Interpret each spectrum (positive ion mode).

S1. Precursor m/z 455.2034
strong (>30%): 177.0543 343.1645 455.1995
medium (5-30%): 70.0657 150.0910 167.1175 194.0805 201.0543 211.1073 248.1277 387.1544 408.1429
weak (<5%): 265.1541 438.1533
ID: Small ions: 167.1175 C9H15N2O+, 150.0910 C9H12NO+. Tentative formulas, best first: C22H27N6O5+, score 0.32. Retention time: 3.7 min.

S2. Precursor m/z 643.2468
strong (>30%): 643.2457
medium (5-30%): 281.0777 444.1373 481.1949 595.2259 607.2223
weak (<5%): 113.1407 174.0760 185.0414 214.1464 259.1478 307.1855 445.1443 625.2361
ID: Losses from the precursor: H2O to 625.2361, C6H10O5 to 481.1949. Small ions: 174.0760 C7H12NO4+. Retention time: 3.0 min.

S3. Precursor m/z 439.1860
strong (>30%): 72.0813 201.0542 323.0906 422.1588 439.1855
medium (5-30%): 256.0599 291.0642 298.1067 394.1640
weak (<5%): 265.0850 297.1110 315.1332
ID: C24H27N2O6+; most likely C24H26N2O6 as [M+H]+. No structure assigned. Retention time: 4.4 min.
Peaks:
  72.0813: C4H10N+
  201.0542: C12H9O3+
  256.0599: C14H10NO4+
  291.0642: C18H11O4+
  297.1110: C18H17O4+
  298.1067: C17H16NO4+
  315.1332: C17H19N2O4+
  323.0906: C19H15O5+
  394.1640: C23H24NO5+
  422.1588: C24H24NO6+
  439.1855: precursor

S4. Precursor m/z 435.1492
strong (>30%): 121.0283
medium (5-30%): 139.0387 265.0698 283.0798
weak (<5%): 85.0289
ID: Tentatively O=C(OCC1OC(OCC(O)C(O)C(O)CO)C(O)C(O)C1O)c1ccc(O)cc1 or a related isomer (C18H26O12, [M+H]+). Retention time: 3.2 min.
Candidates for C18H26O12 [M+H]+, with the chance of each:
  O=C(OCC1OC(OCC(O)C(O)C(O)CO)C(O)C(O)C1O)c1ccc(O)cc1 (0.13)
  not listed (0.87)
Peaks:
  121.0283: C7H5O2+
  139.0387: C7H7O3+

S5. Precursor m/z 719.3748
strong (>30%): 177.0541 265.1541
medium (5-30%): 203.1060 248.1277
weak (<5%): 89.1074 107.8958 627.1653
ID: Tentative formulas, best first: C37H55N2O12+, score 0.22. Retention time: 4.8 min.

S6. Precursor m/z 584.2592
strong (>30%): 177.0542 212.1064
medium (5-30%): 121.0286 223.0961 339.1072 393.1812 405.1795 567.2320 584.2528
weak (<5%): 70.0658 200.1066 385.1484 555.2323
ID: Losses from the precursor: NH3 to 567.2320. Tentative formulas, best first: C30H38N3O9+, score 0.71. Assuming C30H38N3O9+: assigned ions: 567.2320 C30H35N2O9+, 555.2323 C29H35N2O9+, 405.1795 C24H25N2O4+, 393.1812 C23H25N2O4+, 385.1484 C18H25O9+, 339.1072 C16H19O8+, 223.0961 C12H15O4+, 212.1064 C14H14NO+, 121.0286 C7H5O2+. Retention time: 3.6 min.

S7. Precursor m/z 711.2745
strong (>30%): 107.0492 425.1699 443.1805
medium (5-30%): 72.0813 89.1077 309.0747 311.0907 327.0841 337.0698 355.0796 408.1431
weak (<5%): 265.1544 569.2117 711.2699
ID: Best ion formula, uncertain: C36H43N2O13+. Retention time: 2.0 min.
Peaks:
  72.0813: C4H10N+
  89.1077: C4H13N2+
  107.0492: C7H7O+
  265.1544: C14H21N2O3+
  309.0747: C18H13O5+
  311.0907: C18H15O5+
  337.0698: C19H13O6+
  355.0796: C19H15O7+
  408.1431: C23H22NO6+
  425.1699: C23H25N2O6+
  443.1805: C23H27N2O7+
  711.2699: precursor

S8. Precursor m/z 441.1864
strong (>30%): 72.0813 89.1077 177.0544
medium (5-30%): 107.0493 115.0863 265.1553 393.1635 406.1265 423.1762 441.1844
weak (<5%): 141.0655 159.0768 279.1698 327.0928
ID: C20H29N2O9+; most likely C20H28N2O9 as [M+H]+. No structure assigned. Retention time: 1.9 min.
Candidates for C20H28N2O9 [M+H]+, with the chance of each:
  COc1ccc(C=CC(=O)NCCCCN)cc1OC1OC(C(=O)O)C(O)C(O)C1O (in silico) (0.13)
  COc1cc(C=CC(=O)NCCCCN)ccc1OC1OC(C(=O)O)C(O)C(O)C1O (in silico) (0.08)
  not listed (0.79)
Peaks:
  72.0813: C4H10N+
  89.1077: C4H13N2+
  107.0493: C7H7O+
  115.0863: C5H11N2O+
  141.0655: C6H9N2O2+
  159.0768: C6H11N2O3+
  265.1553: C14H21N2O3+
  423.1762: C20H27N2O8+
  441.1844: precursor

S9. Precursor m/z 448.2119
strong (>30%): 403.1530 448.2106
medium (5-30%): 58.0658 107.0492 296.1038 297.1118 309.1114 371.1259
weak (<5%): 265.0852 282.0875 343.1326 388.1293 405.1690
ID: Best ion formula, uncertain: C27H30NO5+. Retention time: 4.7 min.
Peaks:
  58.0658: C3H8N+
  107.0492: C7H7O+
  265.0852: C17H13O3+
  282.0875: C17H14O4+•
  296.1038: C18H16O4+•
  297.1118: C18H17O4+
  309.1114: C19H17O4+
  343.1326: C23H19O3+
  403.1530: C25H23O5+
  405.1690: C25H25O5+
  448.2106: precursor

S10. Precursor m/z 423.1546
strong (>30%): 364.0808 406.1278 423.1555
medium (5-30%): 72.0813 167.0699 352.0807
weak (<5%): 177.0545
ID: Losses from the precursor: NH3 to 406.1278, C3H9N to 364.0808. Tentative formulas, best first: C23H23N2O6+, score 0.72; C21H25F2N2O3S+, score 0.16; C15H27N4O8S+, score 0.09. Assuming C23H23N2O6+: assigned ions: 406.1278 C23H20NO6+, 364.0808 C20H14NO6+, 352.0807 C19H14NO6+, 167.0699 C9H11O3+, 72.0813 C4H10N+. Retention time: 4.4 min.

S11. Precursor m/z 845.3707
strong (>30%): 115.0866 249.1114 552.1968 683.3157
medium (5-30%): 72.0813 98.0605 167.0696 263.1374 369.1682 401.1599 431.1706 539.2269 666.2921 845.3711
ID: Losses from the precursor: C6H10O5 to 683.3157. Small ions: 115.0866 C5H11N2O+, 98.0605 C5H8NO+, 72.0813 C4H10N+. Retention time: 4.1 min.

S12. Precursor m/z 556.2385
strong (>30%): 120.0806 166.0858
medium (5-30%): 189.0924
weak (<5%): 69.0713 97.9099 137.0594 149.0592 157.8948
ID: Ion formula C26H38NO12+; adduct and structure open. Class: Lignan glycosides. A better scan would help confirm this. Retention time: 2.6 min.
Peaks:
  137.0594: C8H9O2+
  149.0592: C9H9O2+
  166.0858: C9H12NO2+

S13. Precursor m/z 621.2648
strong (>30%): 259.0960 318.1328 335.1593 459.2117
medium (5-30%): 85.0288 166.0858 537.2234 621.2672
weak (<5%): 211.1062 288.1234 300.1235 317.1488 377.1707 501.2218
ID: Losses from the precursor: C6H10O5 to 459.2117. Tentative formulas, best first: C30H41N2O12+, score 0.66. If right, neutral C30H40N2O12, [M+H]+. Assuming C30H41N2O12+: fragment formulas: 537.2234 C29H33N2O8+, 501.2218 C26H33N2O8+, 459.2117 C24H31N2O7+, 377.1707 C19H25N2O6+, 335.1593 C17H23N2O5+, 318.1328 C17H20NO5+, 288.1234 C16H18NO4+, 259.0960 C15H15O4+, 166.0858 C9H12NO2+, 85.0288 C4H5O2+. Retention time: 3.5 min.

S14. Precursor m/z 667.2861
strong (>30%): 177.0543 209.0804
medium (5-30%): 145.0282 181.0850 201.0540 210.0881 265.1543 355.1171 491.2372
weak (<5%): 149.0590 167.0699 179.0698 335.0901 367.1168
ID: Best ion formula, uncertain: C35H43N2O11+. Retention time: 4.7 min.
Peaks:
  145.0282: C9H5O2+
  149.0590: C9H9O2+
  179.0698: C10H11O3+
  181.0850: C10H13O3+
  201.0540: C12H9O3+
  209.0804: C11H13O4+
  265.1543: C14H21N2O3+
  355.1171: C20H19O6+
  491.2372: C25H35N2O8+

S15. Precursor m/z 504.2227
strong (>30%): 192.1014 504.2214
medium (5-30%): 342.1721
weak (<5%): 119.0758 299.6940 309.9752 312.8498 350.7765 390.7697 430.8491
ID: Best ion formula, uncertain: C26H34NO9+. Retention time: 3.3 min.
Candidates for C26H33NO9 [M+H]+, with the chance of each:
  COc1cc2c(cc1OC)C1Cc3ccc(OC)c(OC4OC(CO)C(O)C(O)C4O)c3CN1CC2 (0.34)
  not listed (0.66)
Peaks:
  192.1014: C11H14NO2+
  504.2214: precursor

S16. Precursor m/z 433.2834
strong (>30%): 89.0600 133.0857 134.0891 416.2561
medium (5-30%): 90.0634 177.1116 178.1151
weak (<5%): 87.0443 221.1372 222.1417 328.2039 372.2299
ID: Losses from the precursor: NH3 to 416.2561. Small ions: 133.0857 C6H13O3+, 89.0600 C4H9O2+. Possible markers: 133.0857 (polyethylene glycol unit), 89.0600 (polyethylene glycol unit). Tentative formulas, best first: C20H41N4O4S+, score 0.47. Retention time: 3.9 min.

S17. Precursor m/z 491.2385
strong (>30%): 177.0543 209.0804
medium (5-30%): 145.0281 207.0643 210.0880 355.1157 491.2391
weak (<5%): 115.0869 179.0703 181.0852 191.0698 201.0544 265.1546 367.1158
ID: Tentative formulas, best first: C25H35N2O8+, score 0.47. Retention time: 3.6 min.

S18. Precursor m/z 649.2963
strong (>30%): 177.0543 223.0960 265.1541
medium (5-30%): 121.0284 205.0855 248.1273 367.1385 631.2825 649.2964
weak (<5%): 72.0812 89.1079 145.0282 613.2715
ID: Tentative formulas, best first: C32H45N2O12+, score 0.69. If right, neutral C32H44N2O12, [M+H]+. Assuming C32H45N2O12+: peaks explained: 367.1385 C18H23O8+, 265.1541 C14H21N2O3+, 248.1273 C14H18NO3+, 223.0960 C12H15O4+, 205.0855 C12H13O3+, 121.0284 C7H5O2+. Retention time: 4.1 min.

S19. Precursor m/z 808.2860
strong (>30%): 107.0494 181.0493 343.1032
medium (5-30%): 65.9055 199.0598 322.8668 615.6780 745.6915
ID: Best ion formula, uncertain: C34H50NO21+. Class: Tannins. Retention time: 3.5 min.
Candidates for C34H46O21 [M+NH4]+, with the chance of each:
  COc1cc(C(=O)Oc2cc(C)ccc2OC2OC(CO)C(O)C(O)C2O)cc(OC)c1OC1OC(COC2OC(CO)C(O)C(O)C2O)C(O)C(O)C1O (0.20)
  COc1cc(C(=O)OCC2(O)COC(OCC3OC(Oc4cc(OC)c(OC)c(OC)c4)C(OC4OCC(O)(CO)C4O)C(O)C3O)C2O)cc(OC)c1O (0.10)
  not listed (0.70)
Peaks:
  107.0494: C7H7O+
  181.0493: C9H9O4+
  199.0598: C9H11O5+
  343.1032: C15H19O9+

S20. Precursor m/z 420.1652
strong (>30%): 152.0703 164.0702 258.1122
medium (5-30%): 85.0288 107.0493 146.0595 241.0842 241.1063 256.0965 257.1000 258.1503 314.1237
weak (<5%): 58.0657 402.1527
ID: C21H26NO8+; most likely C21H25NO8 as [M+H]+. No structure assigned. Retention time: 1.9 min.
Peaks:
  58.0657: C3H8N+
  85.0288: C4H5O2+
  107.0493: C7H7O+
  146.0595: C9H8NO+
  152.0703: C8H10NO2+
  164.0702: C9H10NO2+
  241.1063: C12H17O5+
  256.0965: C15H14NO3+
  258.1122: C15H16NO3+
  314.1237: C14H20NO7+

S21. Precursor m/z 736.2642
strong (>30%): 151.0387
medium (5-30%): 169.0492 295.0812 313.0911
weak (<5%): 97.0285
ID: Best ion formula, uncertain: C31H46NO19+. Retention time: 3.5 min.
Peaks:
  151.0387: C8H7O3+
  169.0492: C8H9O4+
  295.0812: C14H15O7+
  313.0911: C14H17O8+

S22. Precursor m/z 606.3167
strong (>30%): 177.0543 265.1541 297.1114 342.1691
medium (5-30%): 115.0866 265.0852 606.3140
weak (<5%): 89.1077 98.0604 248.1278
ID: Small ions: 115.0866 C5H11N2O+. Tentative formulas, best first: C34H44N3O7+, score 0.39. Retention time: 3.3 min.

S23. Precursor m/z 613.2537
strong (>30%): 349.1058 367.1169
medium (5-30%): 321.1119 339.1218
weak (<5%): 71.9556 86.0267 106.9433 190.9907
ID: Tentative formulas, best first: C35H37N2O8+, score 0.19. Retention time: 3.4 min.

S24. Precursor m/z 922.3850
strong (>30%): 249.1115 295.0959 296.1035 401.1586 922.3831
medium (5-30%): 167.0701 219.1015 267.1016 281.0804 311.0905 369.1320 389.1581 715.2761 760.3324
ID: C48H60NO17+; most likely C48H59NO17 as [M+H]+. No structure assigned. Retention time: 4.5 min.
Peaks:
  167.0701: C9H11O3+
  219.1015: C13H15O3+
  249.1115: C14H17O4+
  267.1016: C17H15O3+
  281.0804: C17H13O4+
  295.0959: C18H15O4+
  296.1035: C18H16O4+•
  311.0905: C18H15O5+
  369.1320: C21H21O6+
  389.1581: C21H25O7+
  401.1586: C22H25O7+
  715.2761: C40H43O12+
  760.3324: C42H50NO12+
  922.3831: precursor

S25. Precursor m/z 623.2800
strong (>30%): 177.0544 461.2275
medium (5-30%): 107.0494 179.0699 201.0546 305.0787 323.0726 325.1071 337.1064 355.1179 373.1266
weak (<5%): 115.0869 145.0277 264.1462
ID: Losses from the precursor: C6H10O5 to 461.2275. Small ions: 107.0494 C7H7O+. Tentative formulas, best first: C30H43N2O12+, score 0.13. Retention time: 3.1 min.

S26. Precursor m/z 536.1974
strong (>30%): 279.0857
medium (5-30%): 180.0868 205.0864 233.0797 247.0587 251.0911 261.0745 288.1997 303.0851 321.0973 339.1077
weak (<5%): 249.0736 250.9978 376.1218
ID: C22H34NO14+; most likely C22H30O14 as [M+NH4]+. No structure assigned. A better scan would help confirm this. Retention time: 3.0 min.
Peaks:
  180.0868: C6H14NO5+
  205.0864: C12H13O3+
  233.0797: C13H13O4+
  251.0911: C13H15O5+
  261.0745: C14H13O5+
  279.0857: C14H15O6+
  339.1077: C16H19O8+

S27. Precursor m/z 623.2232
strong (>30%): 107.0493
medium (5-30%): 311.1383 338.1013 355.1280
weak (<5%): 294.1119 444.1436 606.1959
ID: Tentative formulas, best first: C32H35N2O11+, score 0.63. Assuming C32H35N2O11+: fragment formulas: 606.1959 C32H32NO11+, 355.1280 C19H19N2O5+, 338.1013 C19H16NO5+, 311.1383 C18H19N2O3+, 294.1119 C18H16NO3+, 107.0493 C7H7O+. Retention time: 3.8 min.

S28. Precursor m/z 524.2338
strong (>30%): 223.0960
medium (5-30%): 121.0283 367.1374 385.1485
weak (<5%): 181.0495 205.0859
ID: C22H38NO13+; most likely C22H34O13 as [M+NH4]+. No structure assigned. A better scan would help confirm this. Retention time: 3.7 min.
Peaks:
  121.0283: C7H5O2+
  181.0495: C9H9O4+
  223.0960: C12H15O4+

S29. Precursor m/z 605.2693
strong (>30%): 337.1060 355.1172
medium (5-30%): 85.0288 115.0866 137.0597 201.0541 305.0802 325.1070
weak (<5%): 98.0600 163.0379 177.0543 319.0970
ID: Small ions: 137.0597 C8H9O2+, 115.0866 C5H11N2O+, 85.0288 C4H5O2+. Tentative formulas, best first: C30H41N2O11+, score 0.21. Retention time: 3.6 min.

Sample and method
Species: Nandina domestica
Acquired on: Orbitrap Fusion
Material: stem
Setting: botanical garden, adult live plants
Project: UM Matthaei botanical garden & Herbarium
Tags: Plant peptides
